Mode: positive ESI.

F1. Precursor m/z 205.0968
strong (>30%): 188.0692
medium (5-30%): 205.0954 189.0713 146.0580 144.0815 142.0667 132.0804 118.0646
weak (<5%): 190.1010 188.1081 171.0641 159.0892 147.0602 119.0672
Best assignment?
[M+H]+ of C11H12N2O2, probably Tryptophan, NC(Cc1c[nH]c2ccccc12)C(=O)O. Class: Indoles and derivatives. This scan alone may not settle the call. RT 0.8 min.
Annotated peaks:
- 205.0954 C11H13N2O2+ precursor
- 188.0692 C11H10NO2+ (NH3 lost)
- 132.0804 C9H10N+ (*Cc1c[nH]c2ccccc12)
- 118.0646 C8H8N+ (*c1c[nH]c2ccccc12)
Chance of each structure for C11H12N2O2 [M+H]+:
- Tryptophan, NC(Cc1c[nH]c2ccccc12)C(=O)O 87%
- not listed 13%

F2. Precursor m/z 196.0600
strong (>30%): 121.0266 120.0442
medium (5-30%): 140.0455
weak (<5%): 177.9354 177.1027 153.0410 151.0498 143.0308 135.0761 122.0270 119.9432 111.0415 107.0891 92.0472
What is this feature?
The ion is C9H10NO4+. This scan alone may not settle the call. Some main peaks are unassigned, so the spectrum may be mixed. RT 0.8 min.

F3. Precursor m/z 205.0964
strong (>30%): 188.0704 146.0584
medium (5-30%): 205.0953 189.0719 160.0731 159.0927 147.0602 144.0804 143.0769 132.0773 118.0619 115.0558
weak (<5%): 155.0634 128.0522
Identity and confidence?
[M+H]+ of C11H12N2O2, probably Tryptophan, NC(Cc1c[nH]c2ccccc12)C(=O)O. Class: Indoles and derivatives. This scan alone may not settle the call. RT 0.8 min.
Annotated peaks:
- 205.0953 C11H13N2O2+ precursor
- 188.0704 C11H10NO2+ (NH3 lost)
- 144.0804 C10H10N+ (CH3NO2 lost)
Chance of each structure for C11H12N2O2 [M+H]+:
- Tryptophan, NC(Cc1c[nH]c2ccccc12)C(=O)O 81%
- not listed 19%

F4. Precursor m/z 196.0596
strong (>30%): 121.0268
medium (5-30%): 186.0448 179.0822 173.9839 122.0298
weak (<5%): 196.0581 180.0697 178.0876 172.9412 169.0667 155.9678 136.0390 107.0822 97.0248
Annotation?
The ion is C9H10NO4+. This scan alone may not settle the call. Some main peaks are unassigned, so the spectrum may be mixed. RT 0.6 min.

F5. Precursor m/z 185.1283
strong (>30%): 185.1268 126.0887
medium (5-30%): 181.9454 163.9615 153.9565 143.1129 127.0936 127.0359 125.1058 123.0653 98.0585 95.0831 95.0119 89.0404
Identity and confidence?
Ion C9H17N2O2+, likely [M+H]+ of C9H16N2O2; structure open. RT 0.7 min.

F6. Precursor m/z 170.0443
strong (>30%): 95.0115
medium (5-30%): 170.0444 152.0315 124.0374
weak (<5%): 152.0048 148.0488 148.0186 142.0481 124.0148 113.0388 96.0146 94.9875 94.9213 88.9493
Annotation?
Tentative composition C7H8NO4+. This spectrum alone may not be enough to confirm it. RT 0.5 min.
Annotated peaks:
- 170.0444 C7H8NO4+ precursor
- 95.0115 C5H3O2+ (C2H5NO2 lost)

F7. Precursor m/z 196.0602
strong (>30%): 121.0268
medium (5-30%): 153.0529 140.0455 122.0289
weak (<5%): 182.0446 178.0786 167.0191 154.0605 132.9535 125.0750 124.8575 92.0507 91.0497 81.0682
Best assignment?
The ion is C9H10NO4+. This scan alone may not settle the call. Some main peaks are unassigned, so the spectrum may be mixed. RT 0.8 min.

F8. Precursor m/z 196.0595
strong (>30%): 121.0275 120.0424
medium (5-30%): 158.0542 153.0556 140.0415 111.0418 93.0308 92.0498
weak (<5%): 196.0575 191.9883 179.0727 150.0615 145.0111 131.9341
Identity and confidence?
The ion is C9H10NO4+. This scan alone may not settle the call. RT 0.8 min.
Annotated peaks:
- 196.0575 C9H10NO4+ precursor
- 121.0275 C7H5O2+ (C2H5NO2 lost)
- 92.0498 C6H6N+

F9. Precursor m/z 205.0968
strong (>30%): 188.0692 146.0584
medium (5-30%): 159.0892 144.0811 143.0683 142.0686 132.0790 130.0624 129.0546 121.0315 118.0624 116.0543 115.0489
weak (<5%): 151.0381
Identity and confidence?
The ion is C11H13N2O2+. This scan alone may not settle the call. RT 0.9 min.

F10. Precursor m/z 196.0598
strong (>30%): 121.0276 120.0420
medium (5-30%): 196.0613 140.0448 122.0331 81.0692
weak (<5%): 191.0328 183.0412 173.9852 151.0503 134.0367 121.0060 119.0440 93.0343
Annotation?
The ion is C9H10NO4+. This scan alone may not settle the call. RT 0.8 min.
Annotated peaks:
- 196.0613 C9H10NO4+ precursor
- 121.0276 C7H5O2+ (C2H5NO2 lost)
- 81.0692 C6H9+

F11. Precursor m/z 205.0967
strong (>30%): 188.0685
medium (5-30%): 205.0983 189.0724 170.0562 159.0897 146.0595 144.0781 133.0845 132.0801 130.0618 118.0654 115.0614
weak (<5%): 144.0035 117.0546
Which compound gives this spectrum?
The ion is C11H13N2O2+. This scan alone may not settle the call. RT 0.9 min.

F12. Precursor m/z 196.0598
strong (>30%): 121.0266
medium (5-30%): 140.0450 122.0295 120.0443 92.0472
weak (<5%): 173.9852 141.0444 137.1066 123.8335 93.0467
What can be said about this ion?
The ion is C9H10NO4+. This scan alone may not settle the call. Some main peaks are unassigned, so the spectrum may be mixed. RT 0.7 min.

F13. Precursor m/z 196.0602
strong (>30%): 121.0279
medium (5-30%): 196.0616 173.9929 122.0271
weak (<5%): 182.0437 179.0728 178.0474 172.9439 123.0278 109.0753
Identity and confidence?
The ion is C9H10NO4+. Class: Benzene and substituted derivatives. This scan alone may not settle the call. RT 0.6 min.
Annotated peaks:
- 196.0616 C9H10NO4+ precursor
- 121.0279 C7H5O2+ (C2H5NO2 lost)

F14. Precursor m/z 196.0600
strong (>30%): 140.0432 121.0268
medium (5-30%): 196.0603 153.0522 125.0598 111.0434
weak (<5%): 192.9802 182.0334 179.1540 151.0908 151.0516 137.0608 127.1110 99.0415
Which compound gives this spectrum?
The ion is C9H10NO4+. This scan alone may not settle the call. Some main peaks are unassigned, so the spectrum may be mixed. RT 0.9 min.

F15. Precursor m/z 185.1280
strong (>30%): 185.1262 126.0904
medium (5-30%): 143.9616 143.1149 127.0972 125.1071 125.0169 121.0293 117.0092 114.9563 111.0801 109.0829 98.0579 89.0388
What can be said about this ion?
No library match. Candidate ion formulas, none certain: C9H17N2O2+ (32% of fragment height). Neutral losses: C2H4O2 to 125.1071. Fragments with one fitting formula: 125.1071 C7H13N2+. RT 0.7 min.

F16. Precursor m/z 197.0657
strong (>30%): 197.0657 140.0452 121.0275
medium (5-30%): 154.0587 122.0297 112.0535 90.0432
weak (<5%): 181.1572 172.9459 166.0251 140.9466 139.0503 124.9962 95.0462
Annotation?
Tentative composition C7H9N4O3+. This scan alone may not settle the call. RT 0.9 min.

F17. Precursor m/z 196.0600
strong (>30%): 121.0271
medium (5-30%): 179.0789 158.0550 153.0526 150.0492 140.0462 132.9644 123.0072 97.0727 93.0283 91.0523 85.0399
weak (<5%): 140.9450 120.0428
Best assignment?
The ion is C9H10NO4+. Class: Benzene and substituted derivatives. This scan alone may not settle the call. RT 0.8 min.
Annotated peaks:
- 140.0462 C7H8O3+•
- 121.0271 C7H5O2+ (C2H5NO2 lost)

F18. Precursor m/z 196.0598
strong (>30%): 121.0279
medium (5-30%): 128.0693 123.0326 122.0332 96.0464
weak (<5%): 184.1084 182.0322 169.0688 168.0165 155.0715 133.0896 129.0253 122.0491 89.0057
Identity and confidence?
The ion is C9H10NO4+. Class: Benzene and substituted derivatives. This scan alone may not settle the call. RT 0.6 min.
Annotated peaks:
- 121.0279 C7H5O2+ (C2H5NO2 lost)

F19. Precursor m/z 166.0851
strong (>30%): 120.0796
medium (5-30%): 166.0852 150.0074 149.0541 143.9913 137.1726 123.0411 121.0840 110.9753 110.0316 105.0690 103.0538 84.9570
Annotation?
Tentatively Phenylalanine, NC(Cc1ccccc1)C(=O)O (C9H11NO2, [M+H]+). This scan alone may not settle the call. RT 0.6 min.
Annotated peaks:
- 166.0852 C9H12NO2+ precursor
- 120.0796 C8H10N+ (CH2O2 lost)
- 105.0690 C8H9+ (CH3NO2 lost)
- 103.0538 C8H7+ (CH5NO2 lost)
Chance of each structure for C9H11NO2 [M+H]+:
- Phenylalanine, NC(Cc1ccccc1)C(=O)O 54%
- not listed 46%

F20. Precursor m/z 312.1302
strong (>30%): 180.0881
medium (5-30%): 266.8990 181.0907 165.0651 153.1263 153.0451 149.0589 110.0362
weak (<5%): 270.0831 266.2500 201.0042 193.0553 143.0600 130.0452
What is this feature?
Tentatively N2,N2-Dimethylguanosine, CN(C)c1nc2c(ncn2C2OC(CO)C(O)C2O)c(=O)[nH]1 (C12H17N5O5, [M+H]+). Class: Purine nucleosides. RT 0.7 min.
Annotated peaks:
- 193.0553 C4H9N4O5+
- 180.0881 C7H10N5O+
- 165.0651 C8H9N2O2+
- 149.0589 C9H9O2+
- 143.0600 C9H7N2+
- 110.0362 C6H6O2+•
Chance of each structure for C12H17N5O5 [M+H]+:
- N2,N2-Dimethylguanosine, CN(C)c1nc2c(ncn2C2OC(CO)C(O)C2O)c(=O)[nH]1 51%
- not listed 49%

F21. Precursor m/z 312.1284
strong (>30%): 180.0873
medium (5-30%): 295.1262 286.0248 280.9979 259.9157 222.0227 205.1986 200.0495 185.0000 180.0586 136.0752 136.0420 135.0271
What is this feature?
Tentatively N2,N2-Dimethylguanosine, CN(C)c1nc2c(ncn2C2OC(CO)C(O)C2O)c(=O)[nH]1 or a related isomer (C12H17N5O5, [M+H]+). This scan alone may not settle the call. RT 0.7 min.
Annotated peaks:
- 180.0873 C7H10N5O+
- 136.0752 C8H10NO+
Chance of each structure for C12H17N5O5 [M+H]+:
- N2,N2-Dimethylguanosine, CN(C)c1nc2c(ncn2C2OC(CO)C(O)C2O)c(=O)[nH]1 48%
- not listed 52%

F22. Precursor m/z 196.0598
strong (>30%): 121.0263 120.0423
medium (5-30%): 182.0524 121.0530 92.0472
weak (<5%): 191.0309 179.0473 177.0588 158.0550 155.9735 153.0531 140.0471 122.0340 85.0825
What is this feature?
The ion is C9H10NO4+. This scan alone may not settle the call. Some main peaks are unassigned, so the spectrum may be mixed. RT 0.7 min.

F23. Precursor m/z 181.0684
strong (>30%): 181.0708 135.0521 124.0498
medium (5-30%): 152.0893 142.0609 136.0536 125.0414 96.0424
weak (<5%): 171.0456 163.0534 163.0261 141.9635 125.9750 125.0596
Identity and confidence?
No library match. No formula scored well. RT 1.0 min.

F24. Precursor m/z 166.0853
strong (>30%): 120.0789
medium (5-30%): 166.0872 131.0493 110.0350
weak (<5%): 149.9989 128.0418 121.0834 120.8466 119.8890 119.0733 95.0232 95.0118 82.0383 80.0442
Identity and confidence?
The ion is C9H12NO2+. This scan alone may not settle the call. RT 0.5 min.

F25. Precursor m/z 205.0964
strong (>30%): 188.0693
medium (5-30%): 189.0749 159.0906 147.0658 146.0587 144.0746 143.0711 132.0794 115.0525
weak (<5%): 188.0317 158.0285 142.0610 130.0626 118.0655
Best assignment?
[M+H]+ of C11H12N2O2, probably Tryptophan, NC(Cc1c[nH]c2ccccc12)C(=O)O. Class: Indoles and derivatives. This scan alone may not settle the call. RT 0.9 min.
Annotated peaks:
- 188.0693 C11H10NO2+ (NH3 lost)
- 159.0906 C10H11N2+ tryptophan immonium
- 146.0587 C9H8NO+ (C2H5NO lost)
- 132.0794 C9H10N+ (*Cc1c[nH]c2ccccc12)
- 118.0655 C8H8N+ (*c1c[nH]c2ccccc12)
Chance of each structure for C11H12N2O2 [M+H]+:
- Tryptophan, NC(Cc1c[nH]c2ccccc12)C(=O)O 87%
- not listed 13%

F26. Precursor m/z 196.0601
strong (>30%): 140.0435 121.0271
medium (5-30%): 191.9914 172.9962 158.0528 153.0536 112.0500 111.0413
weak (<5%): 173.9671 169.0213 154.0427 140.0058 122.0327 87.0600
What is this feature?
The ion is C9H10NO4+. Class: Benzene and substituted derivatives. This scan alone may not settle the call. RT 0.8 min.
Annotated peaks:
- 153.0536 C8H9O3+ (HNCO lost)
- 121.0271 C7H5O2+ (C2H5NO2 lost)

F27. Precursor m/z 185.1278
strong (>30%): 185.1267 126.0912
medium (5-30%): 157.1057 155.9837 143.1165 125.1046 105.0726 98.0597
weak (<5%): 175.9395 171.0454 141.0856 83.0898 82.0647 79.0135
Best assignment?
Ion C9H17N2O2+, likely [M+H]+ of C9H16N2O2; structure open. RT 0.7 min.
Annotated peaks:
- 185.1267 C9H17N2O2+ precursor
- 143.1165 C7H15N2O+ (C2H2O lost)
- 126.0912 C7H12NO+ (C2H5NO lost)
- 98.0597 C5H8NO+ (C4H9NO lost)
- 82.0647 C5H8N+
Chance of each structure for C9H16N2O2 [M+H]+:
- N-[3-(2-oxopyrrolidin-1-yl)propyl]acetamide, CC(=O)NCCCN1CCCC1=O 44%
- not listed 56%

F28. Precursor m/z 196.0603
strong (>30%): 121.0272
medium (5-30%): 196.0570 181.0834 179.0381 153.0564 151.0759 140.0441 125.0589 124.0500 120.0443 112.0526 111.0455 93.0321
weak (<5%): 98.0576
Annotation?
Ion C9H10NO4+, likely [M+H]+ of C9H9NO4; structure open. Class: Benzene and substituted derivatives. This scan alone may not settle the call. RT 0.8 min.
Annotated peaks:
- 125.0589 C7H9O2+ (C2HNO2 lost)
- 121.0272 C7H5O2+ (C2H5NO2 lost)
- 120.0443 C7H6NO+ (C2H4O3 lost)
- 93.0321 C6H5O+
Chance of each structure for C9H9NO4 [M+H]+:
- Salicyluric acid, O=C(O)CNC(=O)c1ccccc1O 8%
- 4-Hydroxyhippuric acid, O=C(O)CNC(=O)c1ccc(O)cc1 4%
- m-Hydroxyhippuric acid, O=C(O)CNC(=O)c1cccc(O)c1 4%
- not listed 84%

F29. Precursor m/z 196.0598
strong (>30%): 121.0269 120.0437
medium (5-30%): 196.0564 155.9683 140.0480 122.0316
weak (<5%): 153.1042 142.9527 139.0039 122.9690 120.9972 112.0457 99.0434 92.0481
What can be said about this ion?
Ion C9H10NO4+, likely [M+H]+ of C9H9NO4; structure open. Some main peaks are unassigned, so the spectrum may be mixed. RT 0.7 min.

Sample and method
Organism or sample type: Homo sapiens
MS platform: maXis
Material: feces
Extract: methanol-water (1:1)
Method: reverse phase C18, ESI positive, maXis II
Clinical group: healthy
Project: twin study
Tags: fecal, NAFLD, twins
Accession: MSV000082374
